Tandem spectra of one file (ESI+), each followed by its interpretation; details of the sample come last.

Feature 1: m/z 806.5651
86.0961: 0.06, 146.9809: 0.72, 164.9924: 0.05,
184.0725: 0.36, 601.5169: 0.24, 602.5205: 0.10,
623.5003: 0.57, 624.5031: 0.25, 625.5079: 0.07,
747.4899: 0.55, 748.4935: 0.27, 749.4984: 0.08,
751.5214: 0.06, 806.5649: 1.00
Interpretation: Best ion formula, uncertain: C44H82NNaO8P+. Retention time: 10.8 min.
Peak assignments: 806.5649 C44H82NNaO8P+ precursor | 747.4899 C41H73NaO8P+ (C3H9N lost) | 164.9924 C2H7NaO5P+ | 146.9809 C2H5NaO4P+ | 86.0961 C5H12N+

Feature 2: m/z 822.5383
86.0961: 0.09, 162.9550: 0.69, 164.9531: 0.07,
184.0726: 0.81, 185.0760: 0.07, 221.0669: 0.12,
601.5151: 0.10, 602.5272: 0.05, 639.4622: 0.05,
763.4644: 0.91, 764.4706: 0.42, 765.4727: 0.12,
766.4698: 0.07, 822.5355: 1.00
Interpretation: Losses from the precursor: C3H9N to 763.4644. Small ions: 86.0961 C5H12N+. Retention time: 10.3 min.

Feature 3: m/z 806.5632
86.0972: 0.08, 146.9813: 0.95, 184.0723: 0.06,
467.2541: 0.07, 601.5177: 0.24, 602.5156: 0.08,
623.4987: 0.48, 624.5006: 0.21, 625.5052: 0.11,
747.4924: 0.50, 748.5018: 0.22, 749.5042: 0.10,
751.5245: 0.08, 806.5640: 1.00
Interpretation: Best ion formula, uncertain: C44H82NNaO8P+. Retention time: 12.9 min.
Peak assignments: 806.5640 C44H82NNaO8P+ precursor | 747.4924 C41H73NaO8P+ (C3H9N lost) | 146.9813 C2H5NaO4P+ | 86.0972 C5H12N+

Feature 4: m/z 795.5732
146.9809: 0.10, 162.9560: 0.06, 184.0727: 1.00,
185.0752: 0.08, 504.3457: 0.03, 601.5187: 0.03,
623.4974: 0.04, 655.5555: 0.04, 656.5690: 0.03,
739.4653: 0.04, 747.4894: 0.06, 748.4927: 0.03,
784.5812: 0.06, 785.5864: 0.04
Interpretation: Best ion formula, uncertain: C44H80N2O8P+. This ion alone may not settle the call. Retention time: 10.4 min.
Peak assignments: 184.0727 C5H15NO4P+

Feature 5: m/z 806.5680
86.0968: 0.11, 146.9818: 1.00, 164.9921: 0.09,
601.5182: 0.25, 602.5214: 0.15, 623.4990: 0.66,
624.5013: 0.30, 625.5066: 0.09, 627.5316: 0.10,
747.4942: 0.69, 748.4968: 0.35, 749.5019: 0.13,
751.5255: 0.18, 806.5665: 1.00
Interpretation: Best ion formula, uncertain: C44H82NNaO8P+. Class: Glycerophospholipids. Retention time: 12.4 min.
Peak assignments: 806.5665 C44H82NNaO8P+ precursor | 747.4942 C41H73NaO8P+ (C3H9N lost) | 164.9921 C2H7NaO5P+ | 146.9818 C2H5NaO4P+ | 86.0968 C5H12N+

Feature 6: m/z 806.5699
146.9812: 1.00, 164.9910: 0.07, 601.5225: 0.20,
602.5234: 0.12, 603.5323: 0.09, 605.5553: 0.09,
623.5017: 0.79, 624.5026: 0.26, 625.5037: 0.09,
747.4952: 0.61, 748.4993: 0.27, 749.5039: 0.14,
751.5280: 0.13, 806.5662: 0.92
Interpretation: Best ion formula, uncertain: C44H82NNaO8P+. Retention time: 12.9 min.
Peak assignments: 806.5662 C44H82NNaO8P+ precursor | 749.5039 C41H75NaO8P+ (C3H7N lost) | 747.4952 C41H73NaO8P+ (C3H9N lost) | 164.9910 C2H7NaO5P+ | 146.9812 C2H5NaO4P+

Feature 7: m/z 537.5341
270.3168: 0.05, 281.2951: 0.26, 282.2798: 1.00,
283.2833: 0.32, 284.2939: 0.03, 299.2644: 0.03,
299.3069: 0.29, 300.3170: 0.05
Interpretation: Tentatively N-[2-(hexadecanoylamino)ethyl]hexadecanamide, CCCCCCCCCCCCCCCC(=O)NCCNC(=O)CCCCCCCCCCCCCCC or a related isomer (C34H68N2O2, [M+H]+). Retention time: 12.0 min.
Structure candidates for C34H68N2O2 [M+H]+, most likely first: N-[2-(hexadecanoylamino)ethyl]hexadecanamide, CCCCCCCCCCCCCCCC(=O)NCCNC(=O)CCCCCCCCCCCCCCC (68%) | not listed (32%)
Peak assignments: 299.3069 C18H39N2O+ | 282.2798 C18H36NO+ | 281.2951 C18H37N2+ | 270.3168 C18H40N+

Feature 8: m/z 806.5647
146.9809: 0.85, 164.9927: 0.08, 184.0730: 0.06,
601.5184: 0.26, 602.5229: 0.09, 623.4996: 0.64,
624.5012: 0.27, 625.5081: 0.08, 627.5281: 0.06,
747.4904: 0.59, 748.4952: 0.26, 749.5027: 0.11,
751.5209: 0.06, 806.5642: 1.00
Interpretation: Best ion formula, uncertain: C44H82NNaO8P+. Class: Glycerophospholipids. Retention time: 11.3 min.
Peak assignments: 806.5642 C44H82NNaO8P+ precursor | 749.5027 C41H75NaO8P+ (C3H7N lost) | 747.4904 C41H73NaO8P+ (C3H9N lost) | 146.9809 C2H5NaO4P+

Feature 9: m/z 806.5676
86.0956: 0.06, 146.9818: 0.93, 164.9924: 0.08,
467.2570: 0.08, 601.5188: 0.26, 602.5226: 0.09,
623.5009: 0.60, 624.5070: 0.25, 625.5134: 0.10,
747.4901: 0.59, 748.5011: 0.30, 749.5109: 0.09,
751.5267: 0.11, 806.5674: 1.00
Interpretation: Best ion formula, uncertain: C44H82NNaO8P+. Class: Glycerophospholipids. Retention time: 13.0 min.
Peak assignments: 806.5674 C44H82NNaO8P+ precursor | 749.5109 C41H75NaO8P+ (C3H7N lost) | 747.4901 C41H73NaO8P+ (C3H9N lost) | 164.9924 C2H7NaO5P+ | 146.9818 C2H5NaO4P+ | 86.0956 C5H12N+

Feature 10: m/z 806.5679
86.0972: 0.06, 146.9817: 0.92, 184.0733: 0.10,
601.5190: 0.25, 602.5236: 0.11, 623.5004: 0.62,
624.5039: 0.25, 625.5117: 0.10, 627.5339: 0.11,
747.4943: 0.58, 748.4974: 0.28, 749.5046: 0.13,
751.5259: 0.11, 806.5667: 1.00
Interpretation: Best ion formula, uncertain: C44H82NNaO8P+. Retention time: 13.1 min.
Peak assignments: 806.5667 C44H82NNaO8P+ precursor | 749.5046 C41H75NaO8P+ (C3H7N lost) | 747.4943 C41H73NaO8P+ (C3H9N lost) | 146.9817 C2H5NaO4P+ | 86.0972 C5H12N+

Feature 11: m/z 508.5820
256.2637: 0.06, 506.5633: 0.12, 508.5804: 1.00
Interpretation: The ion is C35H74N+. This scan alone may not settle the call. Retention time: 11.5 min.

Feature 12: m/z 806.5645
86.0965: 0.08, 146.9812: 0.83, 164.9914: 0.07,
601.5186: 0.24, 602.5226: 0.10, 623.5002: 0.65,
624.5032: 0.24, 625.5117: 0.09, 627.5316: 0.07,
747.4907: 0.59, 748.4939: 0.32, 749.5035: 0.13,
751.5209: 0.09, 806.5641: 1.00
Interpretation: Best ion formula, uncertain: C44H82NNaO8P+. Retention time: 11.9 min.
Peak assignments: 806.5641 C44H82NNaO8P+ precursor | 749.5035 C41H75NaO8P+ (C3H7N lost) | 748.4939 C40H72NNaO8P+ (C4H10 lost) | 747.4907 C41H73NaO8P+ (C3H9N lost) | 164.9914 C2H7NaO5P+ | 146.9812 C2H5NaO4P+ | 86.0965 C5H12N+

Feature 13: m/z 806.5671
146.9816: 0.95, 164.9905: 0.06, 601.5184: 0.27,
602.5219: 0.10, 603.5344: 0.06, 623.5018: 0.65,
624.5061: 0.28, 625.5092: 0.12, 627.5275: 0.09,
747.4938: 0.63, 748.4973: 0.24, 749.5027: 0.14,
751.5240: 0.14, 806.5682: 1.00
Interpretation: Best ion formula, uncertain: C44H82NNaO8P+. Retention time: 13.0 min.
Peak assignments: 806.5682 C44H82NNaO8P+ precursor | 749.5027 C41H75NaO8P+ (C3H7N lost) | 747.4938 C41H73NaO8P+ (C3H9N lost) | 146.9816 C2H5NaO4P+

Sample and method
Source given for the study: food metagenome
Instrument: maXis
Extract: ethanol-water
Method: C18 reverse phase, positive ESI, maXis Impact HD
Material: food
Data set: GFOP - Food - Plate1-26;28
Keywords: Food, Global FoodOmics, GFOP, Beverage
Accession: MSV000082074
